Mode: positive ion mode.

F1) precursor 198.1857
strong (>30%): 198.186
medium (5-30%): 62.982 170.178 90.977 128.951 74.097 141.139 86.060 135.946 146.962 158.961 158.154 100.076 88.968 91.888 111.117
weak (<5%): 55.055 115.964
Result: Ion formula probably C12H24NO+. This spectrum alone may not be enough to confirm it. Eluted at 5.9 min.

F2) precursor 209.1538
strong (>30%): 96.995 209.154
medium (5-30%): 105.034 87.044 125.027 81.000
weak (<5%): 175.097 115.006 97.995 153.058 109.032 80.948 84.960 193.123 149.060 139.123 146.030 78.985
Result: Ion formula probably C13H21O2+. A better scan would help confirm this. Some main peaks are unassigned, so the spectrum may be mixed. Eluted at 5.9 min.

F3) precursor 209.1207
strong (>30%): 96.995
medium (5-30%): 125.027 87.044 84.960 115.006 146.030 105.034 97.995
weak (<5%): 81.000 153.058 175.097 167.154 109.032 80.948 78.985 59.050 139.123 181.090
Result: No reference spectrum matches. Tentative formulas, best first: C9H21O3S+, score 0.24. Eluted at 5.9 min.

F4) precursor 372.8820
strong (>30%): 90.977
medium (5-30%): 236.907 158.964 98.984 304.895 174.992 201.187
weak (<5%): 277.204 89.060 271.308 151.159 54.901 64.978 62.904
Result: Likely inorganic or metal-containing ion. Eluted at 5.9 min.

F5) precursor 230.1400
strong (>30%): 230.140 [precursor]
medium (5-30%): 148.087 [C8H10N3+ (C4H6N2 lost)] 91.887 95.086 [C7H11+] 109.065 109.102 [C8H13+]
weak (<5%): 195.138 115.925 198.847 148.864 83.086 [C6H11+] 101.135 66.932
Result: Likely formula C12H15N5 ([M+H]+, ion C12H16N5+). Class: Diazines. A better scan would help confirm this. Eluted at 6.0 min.
Chance of each structure for C12H15N5 [M+H]+: Cc1cc(Nc2cc(C)nc(C)n2)nc(C)n1 0.34; none of these 0.66

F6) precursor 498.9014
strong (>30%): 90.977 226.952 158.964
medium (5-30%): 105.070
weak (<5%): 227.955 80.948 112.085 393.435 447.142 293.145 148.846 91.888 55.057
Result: Probably not a sample metabolite as such: salt cluster ion, C7H3O10F6Na6+. Eluted at 6.0 min.

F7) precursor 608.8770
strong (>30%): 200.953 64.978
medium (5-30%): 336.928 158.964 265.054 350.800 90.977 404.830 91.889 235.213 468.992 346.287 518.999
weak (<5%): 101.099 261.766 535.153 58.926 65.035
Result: Likely inorganic or metal-containing ion. Eluted at 6.0 min.

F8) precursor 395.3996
strong (>30%): 84.081 [C5H10N+] 395.399 [precursor] 123.117 [C9H15+] 58.066 [C3H8N+]
medium (5-30%): 322.311 [C21H40NO+ (C4H11N lost)] 256.263 [C16H34NO+] 119.086 [C9H11+] 378.373 [C25H48NO+ (NH3 lost)] 91.889 81.070 [C6H9+] 379.378 206.875 266.127 54.041
weak (<5%): 247.050 74.906 57.073
Result: [M+H]+ of C25H50N2O; a weak lead is N-(2,2,6,6-tetramethylpiperidin-4-yl)hexadecanamide, CCCCCCCCCCCCCCCC(=O)NC1CC(C)(C)NC(C)(C)C1 or something close to it. Class: Fatty Acyls. Eluted at 6.0 min.
Chance of each structure for C25H50N2O [M+H]+: N-(2,2,6,6-tetramethylpiperidin-4-yl)hexadecanamide, CCCCCCCCCCCCCCCC(=O)NC1CC(C)(C)NC(C)(C)C1 0.70; none of these 0.30

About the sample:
Mass spectrometer: Q Exactive
Study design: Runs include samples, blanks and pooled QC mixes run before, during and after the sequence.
Title: Laboratory UC Berkeley Metabolomics
Repository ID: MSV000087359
